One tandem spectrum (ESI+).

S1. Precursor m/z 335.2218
(81.0701 46) (C6H9+)
(95.0856 53) (C7H11+)
(107.0858 50) (C8H11+)
(109.1015 48) (C8H13+)
(209.1330 56)
(212.0744 100)
(259.2061 81) (C18H27O+ loss of C2H4O3)
(271.2062 51) (C19H27O+ loss of CH2O2 + H2O)
(287.2007 53) (C19H27O2+ loss of CH4O2)
(305.2117 50) (C19H29O3+ loss of CH2O)
Assignment: Composition C20H31O4+; not identified further. It comes off at 208 s.

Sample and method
Source: Mus musculus
Instrument: Q-Exactive
Sample metadata: material: feces
Study: assorted dataset
